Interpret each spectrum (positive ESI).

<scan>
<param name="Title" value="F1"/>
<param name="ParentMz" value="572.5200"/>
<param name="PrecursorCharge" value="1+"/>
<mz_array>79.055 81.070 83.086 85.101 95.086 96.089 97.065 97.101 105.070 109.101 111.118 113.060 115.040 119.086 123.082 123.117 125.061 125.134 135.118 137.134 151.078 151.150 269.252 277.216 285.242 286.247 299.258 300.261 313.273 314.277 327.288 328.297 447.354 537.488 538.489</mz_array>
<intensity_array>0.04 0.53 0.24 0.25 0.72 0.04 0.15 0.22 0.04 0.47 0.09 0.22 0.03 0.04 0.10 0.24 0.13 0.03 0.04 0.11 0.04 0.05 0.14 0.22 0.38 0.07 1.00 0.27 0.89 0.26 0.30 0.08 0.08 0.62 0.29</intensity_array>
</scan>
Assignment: Fragments with one fitting formula: 113.060 C6H9O2+, 109.101 C8H13+, 97.101 C7H13+, 97.065 C6H9O+, 95.086 C7H11+, 85.101 C6H13+, 83.086 C6H11+, 81.070 C6H9+. No confident formula. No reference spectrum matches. Observed at 8.8 min.

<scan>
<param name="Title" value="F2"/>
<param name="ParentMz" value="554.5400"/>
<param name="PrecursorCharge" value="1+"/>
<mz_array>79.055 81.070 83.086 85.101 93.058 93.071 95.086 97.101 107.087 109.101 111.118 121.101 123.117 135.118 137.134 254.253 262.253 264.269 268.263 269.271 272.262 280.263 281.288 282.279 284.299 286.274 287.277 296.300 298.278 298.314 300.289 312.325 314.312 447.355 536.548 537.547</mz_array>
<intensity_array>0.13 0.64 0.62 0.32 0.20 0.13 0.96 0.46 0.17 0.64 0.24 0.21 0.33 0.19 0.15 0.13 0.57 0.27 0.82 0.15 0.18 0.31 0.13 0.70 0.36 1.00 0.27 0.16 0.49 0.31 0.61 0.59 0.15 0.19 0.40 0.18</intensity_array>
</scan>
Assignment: Fragments with one fitting formula: 109.101 C8H13+, 97.101 C7H13+, 95.086 C7H11+, 93.071 C7H9+, 85.101 C6H13+, 83.086 C6H11+, 81.070 C6H9+. No confident formula. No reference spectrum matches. Observed at 8.5 min.

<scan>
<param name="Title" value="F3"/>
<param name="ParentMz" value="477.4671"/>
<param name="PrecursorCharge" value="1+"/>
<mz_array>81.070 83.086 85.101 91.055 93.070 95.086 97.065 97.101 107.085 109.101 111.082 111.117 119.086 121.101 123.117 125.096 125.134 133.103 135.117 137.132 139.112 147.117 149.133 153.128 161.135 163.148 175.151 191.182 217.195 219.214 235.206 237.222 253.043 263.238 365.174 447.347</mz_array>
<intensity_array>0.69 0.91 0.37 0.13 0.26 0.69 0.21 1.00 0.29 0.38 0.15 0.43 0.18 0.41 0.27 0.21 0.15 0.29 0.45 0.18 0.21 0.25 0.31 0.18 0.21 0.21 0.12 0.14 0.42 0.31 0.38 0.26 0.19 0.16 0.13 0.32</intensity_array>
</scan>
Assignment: Ion C32H61O2+, likely [M+H]+ of C32H60O2; structure open. Class: Fatty Acyls. Estimated probability 0.90. Observed at 8.8 min.
Structure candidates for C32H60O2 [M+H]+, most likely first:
tetradecyl (8Z,11Z)-octadeca-8,11-dienoate, CCCCCCC=CCC=CCCCCCCC(=O)OCCCCCCCCCCCCCC, p=0.28
11-methyltridecyl (9Z,12Z)-octadeca-9,12-dienoate, CCCCCC=CCC=CCCCCCCCC(=O)OCCCCCCCCCCC(C)CC, p=0.09
12-methyltridecyl (9Z,12Z)-octadeca-9,12-dienoate, CCCCCC=CCC=CCCCCCCCC(=O)OCCCCCCCCCCCC(C)C, p=0.04
not listed, p=0.59
Annotated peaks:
81.070 = C6H9+
83.086 = C6H11+
85.101 = C6H13+
91.055 = C7H7+
93.070 = C7H9+
95.086 = C7H11+
97.065 = C6H9O+
97.101 = C7H13+
107.085 = C8H11+
109.101 = C8H13+
111.117 = C8H15+
119.086 = C9H11+
125.096 = C8H13O+
137.132 = C10H17+
139.112 = C9H15O+
147.117 = C11H15+
153.128 = C10H17O+
163.148 = C12H19+
217.195 = C16H25+
235.206 = C16H27O+
237.222 = C16H29O+
263.238 = C18H31O+

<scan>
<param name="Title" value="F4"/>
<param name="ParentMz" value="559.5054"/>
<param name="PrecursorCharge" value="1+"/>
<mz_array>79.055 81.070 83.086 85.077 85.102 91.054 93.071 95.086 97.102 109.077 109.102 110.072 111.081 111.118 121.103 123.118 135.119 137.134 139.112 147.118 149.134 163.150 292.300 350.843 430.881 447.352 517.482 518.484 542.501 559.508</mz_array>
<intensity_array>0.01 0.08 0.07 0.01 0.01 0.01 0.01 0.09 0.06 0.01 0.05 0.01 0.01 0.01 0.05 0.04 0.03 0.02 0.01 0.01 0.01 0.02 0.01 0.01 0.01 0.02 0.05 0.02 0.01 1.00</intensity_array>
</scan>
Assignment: Fragments with one fitting formula: 139.112 C9H15O+, 111.118 C8H15+, 111.081 C7H11O+, 109.077 C6H9N2+, 95.086 C7H11+, 91.054 C7H7+, 85.102 C6H13+, 85.077 C4H9N2+, 83.086 C6H11+, 81.070 C6H9+. Formula candidates: C32H67N2O5+, score 0.15. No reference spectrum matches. Observed at 8.7 min.

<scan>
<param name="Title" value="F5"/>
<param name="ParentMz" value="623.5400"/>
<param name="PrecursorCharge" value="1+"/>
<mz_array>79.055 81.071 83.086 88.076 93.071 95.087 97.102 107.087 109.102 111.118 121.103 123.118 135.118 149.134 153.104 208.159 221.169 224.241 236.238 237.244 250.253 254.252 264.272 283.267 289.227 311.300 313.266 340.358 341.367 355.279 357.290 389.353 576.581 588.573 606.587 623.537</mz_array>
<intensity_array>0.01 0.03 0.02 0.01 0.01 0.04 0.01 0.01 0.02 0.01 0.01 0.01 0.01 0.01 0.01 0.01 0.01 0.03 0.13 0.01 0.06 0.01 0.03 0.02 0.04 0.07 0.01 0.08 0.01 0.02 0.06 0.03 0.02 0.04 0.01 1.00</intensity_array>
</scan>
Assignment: Fragments with one fitting formula: 97.102 C7H13+, 88.076 C4H10NO+, 83.086 C6H11+, 79.055 C6H7+. No confident formula. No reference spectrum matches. Observed at 8.4 min.

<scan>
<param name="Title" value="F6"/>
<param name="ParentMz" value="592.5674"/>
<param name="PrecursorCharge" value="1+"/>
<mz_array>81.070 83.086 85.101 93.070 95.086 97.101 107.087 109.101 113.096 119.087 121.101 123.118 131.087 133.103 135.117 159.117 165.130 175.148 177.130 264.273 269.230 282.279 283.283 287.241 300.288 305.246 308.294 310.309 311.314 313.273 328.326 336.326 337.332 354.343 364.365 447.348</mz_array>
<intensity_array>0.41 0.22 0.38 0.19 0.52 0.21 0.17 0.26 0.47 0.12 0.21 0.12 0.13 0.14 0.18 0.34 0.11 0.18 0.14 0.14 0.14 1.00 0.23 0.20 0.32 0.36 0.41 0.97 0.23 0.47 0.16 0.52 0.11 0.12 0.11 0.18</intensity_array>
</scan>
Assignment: Ion C38H74NO3+, likely [M+H]+ of C38H73NO3; structure open. Class: Fatty Acyls. A better scan would help confirm this. Estimated probability 0.82. Observed at 8.8 min.
Structure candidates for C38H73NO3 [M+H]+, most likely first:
2-(octadecanoylamino)ethyl (Z)-octadec-9-enoate, CCCCCCCCC=CCCCCCCCC(=O)OCCNC(=O)CCCCCCCCCCCCCCCCC, p=0.49
N-(2-hydroxyethyl)-N-[(Z)-octadec-9-enoyl]octadecanamide, CCCCCCCCC=CCCCCCCCC(=O)N(CCO)C(=O)CCCCCCCCCCCCCCCCC, p=0.07
not listed, p=0.44
Annotated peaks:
81.070 = C6H9+
83.086 = C6H11+
85.101 = C6H13+
93.070 = C7H9+
95.086 = C7H11+
97.101 = C7H13+
109.101 = C8H13+
113.096 = C7H13O+
159.117 = C12H15+
175.148 = C13H19+
282.279 = C18H36NO+
308.294 = C20H38NO+
310.309 = C20H40NO+
313.273 = C19H37O3+
336.326 = C22H42NO+

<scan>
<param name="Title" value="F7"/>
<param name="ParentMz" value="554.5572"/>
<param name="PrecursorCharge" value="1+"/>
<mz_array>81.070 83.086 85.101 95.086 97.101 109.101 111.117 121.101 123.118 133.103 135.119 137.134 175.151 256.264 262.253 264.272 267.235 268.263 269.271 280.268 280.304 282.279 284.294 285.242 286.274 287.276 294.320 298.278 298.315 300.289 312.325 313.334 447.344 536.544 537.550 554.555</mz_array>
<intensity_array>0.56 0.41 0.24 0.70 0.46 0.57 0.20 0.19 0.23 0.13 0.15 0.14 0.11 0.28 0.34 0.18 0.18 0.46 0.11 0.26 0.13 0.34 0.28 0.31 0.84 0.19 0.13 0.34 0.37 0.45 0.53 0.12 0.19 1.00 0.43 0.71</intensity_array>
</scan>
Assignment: Fragments with one fitting formula: 111.117 C8H15+, 109.101 C8H13+, 97.101 C7H13+, 95.086 C7H11+, 85.101 C6H13+, 83.086 C6H11+, 81.070 C6H9+. No confident formula. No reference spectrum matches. Observed at 8.6 min.

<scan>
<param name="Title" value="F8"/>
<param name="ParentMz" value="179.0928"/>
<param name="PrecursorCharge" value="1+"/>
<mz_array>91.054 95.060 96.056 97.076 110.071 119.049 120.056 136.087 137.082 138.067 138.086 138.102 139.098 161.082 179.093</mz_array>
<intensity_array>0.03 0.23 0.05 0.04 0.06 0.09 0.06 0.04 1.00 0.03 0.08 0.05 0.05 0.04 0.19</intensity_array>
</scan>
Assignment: Ion C8H11N4O+, likely [M+H]+ of C8H10N4O; structure open. Estimated probability 0.83. Observed at 8.2 min.
Annotated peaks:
95.060 = C5H7N2+ (loss of C3H4N2O)
96.056 = C4H6N3+ (loss of C4H5NO)
97.076 = C5H9N2+ (loss of C3H2N2O)
110.071 = C5H8N3+ (loss of C3H3NO)
120.056 = C6H6N3+ (loss of C2H5NO)
136.087 = C7H10N3+ (loss of HNCO)
137.082 = C6H9N4+ (loss of C2H2O)
179.093 = C8H11N4O+ precursor

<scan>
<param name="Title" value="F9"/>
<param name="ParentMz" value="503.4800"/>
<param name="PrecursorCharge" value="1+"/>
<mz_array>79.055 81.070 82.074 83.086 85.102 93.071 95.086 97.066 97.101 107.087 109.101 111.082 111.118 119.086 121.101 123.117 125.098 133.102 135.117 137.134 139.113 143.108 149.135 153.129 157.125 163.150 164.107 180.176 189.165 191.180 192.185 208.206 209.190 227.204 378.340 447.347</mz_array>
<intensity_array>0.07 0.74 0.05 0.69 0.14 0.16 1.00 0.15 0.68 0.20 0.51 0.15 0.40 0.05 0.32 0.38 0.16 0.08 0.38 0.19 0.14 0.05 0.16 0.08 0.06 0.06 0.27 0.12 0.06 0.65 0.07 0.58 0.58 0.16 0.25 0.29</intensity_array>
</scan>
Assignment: Tentatively the lipid FA 34:3 (C34H62O2, [M+H]+). Estimated probability 0.50. Observed at 8.7 min.
Annotated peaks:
79.055 = C6H7+
81.070 = C6H9+
83.086 = C6H11+
85.102 = C6H13+
93.071 = C7H9+
95.086 = C7H11+
97.066 = C6H9O+
97.101 = C7H13+
109.101 = C8H13+
119.086 = C9H11+
133.102 = C10H13+
143.108 = C8H15O2+
191.180 = C14H23+
209.190 = C14H25O+

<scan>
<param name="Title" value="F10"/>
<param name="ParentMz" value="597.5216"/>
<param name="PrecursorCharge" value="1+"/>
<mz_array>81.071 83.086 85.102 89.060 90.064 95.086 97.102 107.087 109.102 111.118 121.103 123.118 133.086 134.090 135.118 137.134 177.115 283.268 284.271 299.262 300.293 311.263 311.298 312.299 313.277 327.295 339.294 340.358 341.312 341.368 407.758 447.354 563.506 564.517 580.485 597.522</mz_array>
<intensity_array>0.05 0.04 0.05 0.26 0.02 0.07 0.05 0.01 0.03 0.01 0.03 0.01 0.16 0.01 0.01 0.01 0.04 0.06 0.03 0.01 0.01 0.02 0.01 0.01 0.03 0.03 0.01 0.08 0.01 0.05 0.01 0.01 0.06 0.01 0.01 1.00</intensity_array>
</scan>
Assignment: Fragments with one fitting formula: 133.086 C6H13O3+, 95.086 C7H11+, 89.060 C4H9O2+. No confident formula. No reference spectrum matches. Observed at 8.5 min.

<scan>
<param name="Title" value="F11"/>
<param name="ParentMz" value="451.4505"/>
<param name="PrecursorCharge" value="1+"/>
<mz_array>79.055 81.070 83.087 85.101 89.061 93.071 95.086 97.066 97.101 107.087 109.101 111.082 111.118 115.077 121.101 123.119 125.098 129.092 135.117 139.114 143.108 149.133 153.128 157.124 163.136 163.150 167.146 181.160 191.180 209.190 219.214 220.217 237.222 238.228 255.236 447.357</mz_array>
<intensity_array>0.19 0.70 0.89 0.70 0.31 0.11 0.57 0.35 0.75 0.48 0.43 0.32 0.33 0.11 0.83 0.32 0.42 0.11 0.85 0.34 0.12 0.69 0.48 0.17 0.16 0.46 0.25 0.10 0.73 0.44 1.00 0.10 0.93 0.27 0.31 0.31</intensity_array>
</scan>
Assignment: Best ion formula, uncertain: C30H59O2+. Estimated probability 0.62. Observed at 8.2 min.
Annotated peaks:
79.055 = C6H7+
81.070 = C6H9+
83.087 = C6H11+
85.101 = C6H13+
93.071 = C7H9+
95.086 = C7H11+
97.066 = C6H9O+
97.101 = C7H13+
109.101 = C8H13+
111.082 = C7H11O+
153.128 = C10H17O+
191.180 = C14H23+
209.190 = C14H25O+
237.222 = C16H29O+

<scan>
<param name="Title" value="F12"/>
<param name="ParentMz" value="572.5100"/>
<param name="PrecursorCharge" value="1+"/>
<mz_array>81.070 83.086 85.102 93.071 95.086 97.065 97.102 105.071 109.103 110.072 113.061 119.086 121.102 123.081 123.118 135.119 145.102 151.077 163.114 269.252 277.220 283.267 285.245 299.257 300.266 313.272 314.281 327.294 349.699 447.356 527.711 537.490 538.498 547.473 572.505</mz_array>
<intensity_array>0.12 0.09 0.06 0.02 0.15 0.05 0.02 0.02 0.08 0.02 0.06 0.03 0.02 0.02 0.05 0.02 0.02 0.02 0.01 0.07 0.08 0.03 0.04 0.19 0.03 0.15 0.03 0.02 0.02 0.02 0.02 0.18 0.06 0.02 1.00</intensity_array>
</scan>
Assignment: Fragments with one fitting formula: 123.081 C8H11O+, 97.102 C7H13+, 97.065 C6H9O+, 95.086 C7H11+, 93.071 C7H9+, 81.070 C6H9+. No confident formula. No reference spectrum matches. Observed at 8.6 min.

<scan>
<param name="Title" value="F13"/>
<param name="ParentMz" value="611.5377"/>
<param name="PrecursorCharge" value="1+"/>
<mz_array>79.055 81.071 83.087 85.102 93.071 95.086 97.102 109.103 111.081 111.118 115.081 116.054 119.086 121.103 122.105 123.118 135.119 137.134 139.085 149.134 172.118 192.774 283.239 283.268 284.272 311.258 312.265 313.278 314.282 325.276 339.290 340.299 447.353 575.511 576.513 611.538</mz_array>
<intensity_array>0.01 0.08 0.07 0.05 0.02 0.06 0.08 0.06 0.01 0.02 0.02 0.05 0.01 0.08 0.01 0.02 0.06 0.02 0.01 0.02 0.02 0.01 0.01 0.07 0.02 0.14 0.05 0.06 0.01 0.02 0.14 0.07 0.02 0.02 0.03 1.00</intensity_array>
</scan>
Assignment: Fragments with one fitting formula: 119.086 C9H11+, 111.118 C8H15+, 93.071 C7H9+, 85.102 C6H13+. No confident formula. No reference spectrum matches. Observed at 8.6 min.

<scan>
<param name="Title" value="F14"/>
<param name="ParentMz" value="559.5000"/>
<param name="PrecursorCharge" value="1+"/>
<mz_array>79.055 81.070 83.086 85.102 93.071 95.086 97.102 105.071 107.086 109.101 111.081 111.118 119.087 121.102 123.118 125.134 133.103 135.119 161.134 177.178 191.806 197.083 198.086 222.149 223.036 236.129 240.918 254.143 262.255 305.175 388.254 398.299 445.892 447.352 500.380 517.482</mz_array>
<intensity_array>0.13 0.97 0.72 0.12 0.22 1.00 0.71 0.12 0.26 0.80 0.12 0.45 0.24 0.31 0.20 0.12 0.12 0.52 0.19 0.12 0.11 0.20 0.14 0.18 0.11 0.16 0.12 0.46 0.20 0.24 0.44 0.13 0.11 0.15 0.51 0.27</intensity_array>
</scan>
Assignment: Fragments with one fitting formula: 111.081 C7H11O+, 109.101 C8H13+, 107.086 C8H11+, 95.086 C7H11+, 93.071 C7H9+, 85.102 C6H13+, 81.070 C6H9+. No confident formula. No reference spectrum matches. Observed at 8.3 min.

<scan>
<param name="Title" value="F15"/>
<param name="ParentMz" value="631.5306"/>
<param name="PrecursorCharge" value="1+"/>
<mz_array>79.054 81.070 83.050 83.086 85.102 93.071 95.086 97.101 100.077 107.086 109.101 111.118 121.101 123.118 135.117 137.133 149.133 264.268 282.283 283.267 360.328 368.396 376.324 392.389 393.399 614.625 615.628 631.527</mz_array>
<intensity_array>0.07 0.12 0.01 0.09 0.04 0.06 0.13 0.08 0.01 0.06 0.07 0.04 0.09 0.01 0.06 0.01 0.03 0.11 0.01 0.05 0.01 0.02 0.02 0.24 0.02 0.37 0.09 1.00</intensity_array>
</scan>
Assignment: Best ion formula, uncertain: C40H71O5+. Estimated probability 0.53. Observed at 8.5 min.
Annotated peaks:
79.054 = C6H7+
81.070 = C6H9+
83.050 = C5H7O+
83.086 = C6H11+
85.102 = C6H13+
93.071 = C7H9+
95.086 = C7H11+
97.101 = C7H13+
107.086 = C8H11+
109.101 = C8H13+
111.118 = C8H15+
631.527 = C40H71O5+ precursor

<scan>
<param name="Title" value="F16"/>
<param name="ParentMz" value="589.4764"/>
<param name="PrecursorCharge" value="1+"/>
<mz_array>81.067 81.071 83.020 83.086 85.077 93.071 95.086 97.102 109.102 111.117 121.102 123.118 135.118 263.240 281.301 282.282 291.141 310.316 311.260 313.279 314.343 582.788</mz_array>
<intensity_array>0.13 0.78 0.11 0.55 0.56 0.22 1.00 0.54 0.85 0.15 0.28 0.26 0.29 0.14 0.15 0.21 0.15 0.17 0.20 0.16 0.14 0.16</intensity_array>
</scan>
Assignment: Fragments with one fitting formula: 111.117 C8H15+, 95.086 C7H11+, 93.071 C7H9+. No confident formula. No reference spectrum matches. Observed at 8.5 min.

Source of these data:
MS platform: Q Exactive
Study design: Hair follicle extracts were analysed to detect propimycin, a cyclic peptide potentially produced by Propionibacterium acnes in skin pores. Untargeted LC-MS was combined with targeted analysis. Samples include patient follicle extracts, colony samples, blanks and standards.
Preparation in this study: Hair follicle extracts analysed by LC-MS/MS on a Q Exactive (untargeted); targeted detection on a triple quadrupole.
This injection: run type: standard
Dataset: hair follicles propimycin detection
